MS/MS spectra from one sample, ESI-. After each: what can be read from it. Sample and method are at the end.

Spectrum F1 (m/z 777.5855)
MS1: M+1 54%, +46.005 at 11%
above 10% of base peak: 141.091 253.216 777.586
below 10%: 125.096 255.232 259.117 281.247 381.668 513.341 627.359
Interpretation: Best ion formula, uncertain: C46H81O9-. Retention time: 6.0 min. CE 35.
Peak assignments: 125.096 C8H13O-; 141.091 C8H13O2-; 253.216 C16H29O2-; 255.232 C16H31O2-; 259.117 C12H19O6-; 281.247 C18H33O2-; 513.341 C28H49O8-; 777.586 precursor

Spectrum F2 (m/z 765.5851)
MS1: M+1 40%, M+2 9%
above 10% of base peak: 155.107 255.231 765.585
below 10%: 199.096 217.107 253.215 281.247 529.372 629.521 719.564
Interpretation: Best ion formula, uncertain: C45H81O9-. Retention time: 6.0 min. CE 35.
Peak assignments: 155.107 C9H15O2-; 199.096 C10H15O4-; 217.107 C10H17O5-; 253.215 C16H29O2-; 255.231 C16H31O2-; 281.247 C18H33O2-; 529.372 C29H53O8-; 629.521 C44H69O2-; 765.585 precursor

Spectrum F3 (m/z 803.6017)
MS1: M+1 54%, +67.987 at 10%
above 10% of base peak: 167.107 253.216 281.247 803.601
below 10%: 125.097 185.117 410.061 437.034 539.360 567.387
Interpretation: Best ion formula, uncertain: C48H83O9-. Retention time: 6.0 min. CE 35.
Peak assignments: 125.097 C8H13O-; 167.107 C10H15O2-; 185.117 C10H17O3-; 253.216 C16H29O2-; 281.247 C18H33O2-; 539.360 C30H51O8-; 567.387 C32H55O8-; 803.601 precursor

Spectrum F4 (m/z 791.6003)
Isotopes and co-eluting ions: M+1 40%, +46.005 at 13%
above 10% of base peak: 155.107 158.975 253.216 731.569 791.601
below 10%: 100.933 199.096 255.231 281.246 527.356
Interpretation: Best ion formula, uncertain: C47H83O9-. A better scan would help confirm this. Retention time: 5.9 min. CE 35.
Peak assignments: 155.107 C9H15O2-; 199.096 C10H15O4-; 253.216 C16H29O2-; 255.231 C16H31O2-; 281.246 C18H33O2-; 527.356 C29H51O8-; 791.601 precursor

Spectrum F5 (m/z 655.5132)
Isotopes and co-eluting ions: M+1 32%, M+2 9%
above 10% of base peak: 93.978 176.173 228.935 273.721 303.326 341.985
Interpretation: Reads as inorganic or metal-containing ion. Retention time: 6.0 min. CE 35.

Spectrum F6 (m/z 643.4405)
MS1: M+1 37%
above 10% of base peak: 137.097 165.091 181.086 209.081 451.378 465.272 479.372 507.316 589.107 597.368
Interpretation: Best ion formula, uncertain: C35H63O10-. Retention time: 6.0 min. CE 35.
Peak assignments: 137.097 C9H13O-; 165.091 C10H13O2-; 181.086 C10H13O3-; 209.081 C11H13O4-; 451.378 C28H51O4-; 465.272 C22H41O10-; 479.372 C29H51O5-; 507.316 C25H47O10-

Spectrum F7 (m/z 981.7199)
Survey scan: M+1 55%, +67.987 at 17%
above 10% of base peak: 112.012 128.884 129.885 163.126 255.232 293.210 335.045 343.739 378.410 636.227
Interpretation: Best ion formula, uncertain: C63H97O8-. Much of the strong signal is not assigned to this ion. Retention time: 5.9 min. CE 35.

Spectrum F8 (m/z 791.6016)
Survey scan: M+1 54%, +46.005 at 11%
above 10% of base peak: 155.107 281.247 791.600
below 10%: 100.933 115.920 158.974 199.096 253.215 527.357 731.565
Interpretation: Best ion formula, uncertain: C47H83O9-. Retention time: 6.0 min. CE 35.
Peak assignments: 155.107 C9H15O2-; 199.096 C10H15O4-; 253.215 C16H29O2-; 281.247 C18H33O2-; 527.357 C29H51O8-; 791.600 precursor

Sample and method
Organism: Homo sapiens
Acquired on: Obitrap ID-X Tribrid
Clinical group: deceased body donor
Decomposition stage: Fresh
Method: HILIC, negative ESI, metabolomics
Material: tibial bone
Time: 2-10 days (fresh, pre-placement)
Study: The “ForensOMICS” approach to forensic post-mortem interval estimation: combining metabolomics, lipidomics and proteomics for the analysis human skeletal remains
